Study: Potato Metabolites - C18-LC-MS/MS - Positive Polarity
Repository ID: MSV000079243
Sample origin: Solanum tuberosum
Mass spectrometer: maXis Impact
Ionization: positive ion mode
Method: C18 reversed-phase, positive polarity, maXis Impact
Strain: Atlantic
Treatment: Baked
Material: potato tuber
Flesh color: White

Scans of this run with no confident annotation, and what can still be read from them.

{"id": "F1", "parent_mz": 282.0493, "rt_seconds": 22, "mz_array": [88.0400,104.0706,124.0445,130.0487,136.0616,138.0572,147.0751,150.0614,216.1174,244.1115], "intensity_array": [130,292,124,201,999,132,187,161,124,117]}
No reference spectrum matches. No formula scored well. Fragments with one fitting formula: 147.0751 C5H11N2O3+, 104.0706 C4H10NO2+, 88.0400 C3H6NO2+.

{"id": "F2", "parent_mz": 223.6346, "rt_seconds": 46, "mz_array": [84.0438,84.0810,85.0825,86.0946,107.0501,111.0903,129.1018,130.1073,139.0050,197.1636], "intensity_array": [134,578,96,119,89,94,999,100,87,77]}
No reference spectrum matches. No formula scored well.

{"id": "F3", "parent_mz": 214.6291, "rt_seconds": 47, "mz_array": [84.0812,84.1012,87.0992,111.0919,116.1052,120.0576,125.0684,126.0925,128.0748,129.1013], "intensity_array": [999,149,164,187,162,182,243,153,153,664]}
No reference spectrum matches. No formula scored well.

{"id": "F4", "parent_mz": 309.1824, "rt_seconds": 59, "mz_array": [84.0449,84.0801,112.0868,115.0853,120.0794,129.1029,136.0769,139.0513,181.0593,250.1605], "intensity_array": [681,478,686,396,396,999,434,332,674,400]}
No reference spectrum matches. No formula scored well. Fragments with one fitting formula: 115.0853 C5H11N2O+, 84.0801 C5H10N+, 84.0449 C4H6NO+.

{"id": "F5", "parent_mz": 282.1197, "rt_seconds": 64, "mz_array": [91.0542,111.0960,120.0797,129.1020,135.0285,136.0749,150.0777,151.0646,152.0548,193.9337], "intensity_array": [182,75,130,117,84,112,999,105,153,72], "assignment": ["C7H7+ loss of C4H9N5O4","","","","","C8H10NO+ loss of C3H6N4O3","C6H8N5+ loss of C5H8O4","","",""]}
Ion formula probably C11H16N5O4+. Likely class: Purine nucleosides. Confidence 0.84.

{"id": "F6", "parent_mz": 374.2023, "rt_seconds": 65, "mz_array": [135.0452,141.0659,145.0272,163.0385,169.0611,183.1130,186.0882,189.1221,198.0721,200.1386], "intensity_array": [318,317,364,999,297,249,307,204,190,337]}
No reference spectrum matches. No formula scored well.

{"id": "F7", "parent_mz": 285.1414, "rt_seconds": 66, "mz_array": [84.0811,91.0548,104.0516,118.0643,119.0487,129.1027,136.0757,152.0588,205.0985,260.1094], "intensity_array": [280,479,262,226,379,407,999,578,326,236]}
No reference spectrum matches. No formula scored well. Fragments with one fitting formula: 91.0548 C7H7+, 84.0811 C5H10N+.

{"id": "F8", "parent_mz": 362.1917, "rt_seconds": 78, "mz_array": [84.0429,86.0979,102.0544,120.0660,185.0942,213.0870,215.1394,220.0949,231.0971,232.1031], "intensity_array": [274,331,341,503,302,622,972,320,999,377], "assignment": ["","C5H12N+","C4H8NO2+","","","C9H13N2O4+ loss of C6H15NO3","C10H19N2O3+ loss of C5H9NO4","","C9H15N2O5+ loss of C6H13NO2",""]}
Ion C15H28N3O7+, likely [M+H]+ of C15H27N3O7; structure open. Confidence 0.81.
Ranked candidates for C15H27N3O7 [M+H]+: Leu-Glu-Thr, CC(C)CC(N)C(=O)NC(CCC(=O)O)C(=O)NC(C(=O)O)C(C)O 32% | Ile-Glu-Thr, CCC(C)C(N)C(=O)NC(CCC(=O)O)C(=O)NC(C(=O)O)C(C)O 14% | Leu-Thr-Glu, CC(C)CC(N)C(=O)NC(C(=O)NC(CCC(=O)O)C(=O)O)C(C)O 5% | Glu-Ile-Thr, CCC(C)C(NC(=O)C(N)CCC(=O)O)C(=O)NC(C(=O)O)C(C)O 4% | none of these 45%
